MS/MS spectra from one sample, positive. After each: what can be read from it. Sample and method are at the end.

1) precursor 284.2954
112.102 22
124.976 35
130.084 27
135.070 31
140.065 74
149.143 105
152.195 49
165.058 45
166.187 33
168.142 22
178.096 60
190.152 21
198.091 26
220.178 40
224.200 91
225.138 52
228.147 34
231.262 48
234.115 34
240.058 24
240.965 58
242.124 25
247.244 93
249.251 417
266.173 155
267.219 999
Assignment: Tentative composition C18H38NO+. Much of the strong signal is not assigned to this ion. Retention time: 2015 s.

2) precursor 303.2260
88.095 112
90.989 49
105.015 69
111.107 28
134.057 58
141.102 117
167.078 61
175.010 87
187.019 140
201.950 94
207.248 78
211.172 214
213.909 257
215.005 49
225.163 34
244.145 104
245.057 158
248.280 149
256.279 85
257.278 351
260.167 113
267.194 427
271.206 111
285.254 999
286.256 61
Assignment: Tentative composition C13H32N2NaO4+. This ion alone may not settle the call. Much of the strong signal is not assigned to this ion. Retention time: 2022 s.

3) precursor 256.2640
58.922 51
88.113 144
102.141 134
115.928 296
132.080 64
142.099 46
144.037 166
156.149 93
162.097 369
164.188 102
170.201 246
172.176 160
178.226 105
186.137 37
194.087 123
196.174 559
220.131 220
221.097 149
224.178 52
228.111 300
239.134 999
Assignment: Tentative composition C16H34NO+. This scan alone may not settle the call. Much of the strong signal is not assigned to this ion. Retention time: 1994 s.

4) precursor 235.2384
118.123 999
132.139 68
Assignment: Tentative composition C12H31N2O2+. Estimated probability 0.81. Retention time: 2024 s.

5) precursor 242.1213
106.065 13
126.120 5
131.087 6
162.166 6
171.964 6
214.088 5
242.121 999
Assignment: Tentative composition C12H20NO2S+. This scan alone may not settle the call. Retention time: 2031 s.

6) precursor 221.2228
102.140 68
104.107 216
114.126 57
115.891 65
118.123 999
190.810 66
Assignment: Small ions: 118.123 C6H16NO+, 104.107 C5H14NO+. Possible markers: 104.107 (choline). No confident formula. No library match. Retention time: 1967 s.

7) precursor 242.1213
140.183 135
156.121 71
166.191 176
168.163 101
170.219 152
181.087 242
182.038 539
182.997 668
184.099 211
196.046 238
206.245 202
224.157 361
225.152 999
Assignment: Tentative composition C12H20NO2S+. This scan alone may not settle the call. Much of the strong signal is not assigned to this ion. Retention time: 2031 s.

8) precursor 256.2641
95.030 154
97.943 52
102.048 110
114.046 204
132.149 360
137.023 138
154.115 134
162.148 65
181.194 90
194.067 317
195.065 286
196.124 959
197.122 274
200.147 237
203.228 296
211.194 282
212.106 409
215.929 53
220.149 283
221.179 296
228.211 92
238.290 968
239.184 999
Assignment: Tentative composition C16H34NO+. This scan alone may not settle the call. Much of the strong signal is not assigned to this ion. Retention time: 1972 s.

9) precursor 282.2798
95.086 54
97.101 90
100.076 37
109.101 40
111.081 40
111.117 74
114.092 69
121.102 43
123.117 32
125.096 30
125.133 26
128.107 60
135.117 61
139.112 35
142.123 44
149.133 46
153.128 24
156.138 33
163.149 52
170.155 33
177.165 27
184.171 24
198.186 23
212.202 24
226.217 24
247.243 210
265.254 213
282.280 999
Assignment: Neutral losses: NH3 to 265.254, H2O + NH3 to 247.243, C4H8 to 226.217. A weak lead: FA 18:1 amide, C18H35NO, [M+H]+. Estimated probability 0.61. Retention time: 2040 s.

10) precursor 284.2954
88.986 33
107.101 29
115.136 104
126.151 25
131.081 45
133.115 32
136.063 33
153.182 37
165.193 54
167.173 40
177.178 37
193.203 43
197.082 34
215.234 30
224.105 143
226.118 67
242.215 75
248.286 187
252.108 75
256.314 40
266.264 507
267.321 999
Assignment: Tentative composition C18H38NO+. Much of the strong signal is not assigned to this ion. Retention time: 2036 s.

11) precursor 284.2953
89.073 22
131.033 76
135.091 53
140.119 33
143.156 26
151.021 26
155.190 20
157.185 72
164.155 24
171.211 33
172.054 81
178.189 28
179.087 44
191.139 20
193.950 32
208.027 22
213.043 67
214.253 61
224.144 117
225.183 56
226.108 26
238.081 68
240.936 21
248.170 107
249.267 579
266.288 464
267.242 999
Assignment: Tentative composition C18H38NO+. Much of the strong signal is not assigned to this ion. Retention time: 2004 s.

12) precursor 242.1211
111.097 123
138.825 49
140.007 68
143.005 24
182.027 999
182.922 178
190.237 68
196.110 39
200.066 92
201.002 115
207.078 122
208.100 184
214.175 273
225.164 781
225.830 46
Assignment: Tentative composition C12H20NO2S+. This scan alone may not settle the call. Much of the strong signal is not assigned to this ion. Retention time: 1977 s.

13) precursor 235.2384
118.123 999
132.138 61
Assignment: Tentative composition C12H31N2O2+. This scan alone may not settle the call. Estimated probability 0.85. Retention time: 1992 s.

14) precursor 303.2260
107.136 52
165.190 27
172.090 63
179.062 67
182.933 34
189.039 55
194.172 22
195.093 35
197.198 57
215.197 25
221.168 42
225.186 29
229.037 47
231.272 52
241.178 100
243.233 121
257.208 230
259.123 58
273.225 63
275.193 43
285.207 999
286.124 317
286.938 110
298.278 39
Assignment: Tentative composition C13H32N2NaO4+. This ion alone may not settle the call. Much of the strong signal is not assigned to this ion. Retention time: 1990 s.

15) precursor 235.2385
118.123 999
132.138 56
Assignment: Tentative composition C12H31N2O2+. Estimated probability 0.64. Retention time: 1971 s.

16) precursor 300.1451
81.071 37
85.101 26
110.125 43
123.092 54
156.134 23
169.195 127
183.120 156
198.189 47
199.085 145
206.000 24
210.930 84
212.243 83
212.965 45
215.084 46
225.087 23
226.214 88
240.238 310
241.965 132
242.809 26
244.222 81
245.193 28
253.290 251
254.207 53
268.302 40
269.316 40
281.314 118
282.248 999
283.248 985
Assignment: Small ions: 123.092 C7H11N2+. No confident formula. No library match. Retention time: 2039 s.

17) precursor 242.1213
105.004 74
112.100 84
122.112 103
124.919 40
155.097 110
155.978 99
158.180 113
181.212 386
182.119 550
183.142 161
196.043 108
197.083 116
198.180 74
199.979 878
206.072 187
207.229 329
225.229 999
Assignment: Tentative composition C12H20NO2S+. This scan alone may not settle the call. Much of the strong signal is not assigned to this ion. Retention time: 2010 s.

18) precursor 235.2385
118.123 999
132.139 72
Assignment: Tentative composition C12H31N2O2+. Estimated probability 0.81. Retention time: 2013 s.

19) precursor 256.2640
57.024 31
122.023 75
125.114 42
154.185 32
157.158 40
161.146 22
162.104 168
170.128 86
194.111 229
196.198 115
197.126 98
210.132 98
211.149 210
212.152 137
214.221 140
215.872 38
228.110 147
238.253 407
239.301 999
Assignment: Neutral losses: H2O to 238.253. Tentative composition C16H34NO+. This scan alone may not settle the call. Much of the strong signal is not assigned to this ion. Retention time: 2005 s.

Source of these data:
Organism or sample type: Homo sapiens
Mass spectrometer: LTQ Orbitrap Velos
Material: cells
Treatment: SARS-CoV-2 infection (USA-WA1/2020)
Strain: HEK293T-ACE2
Project: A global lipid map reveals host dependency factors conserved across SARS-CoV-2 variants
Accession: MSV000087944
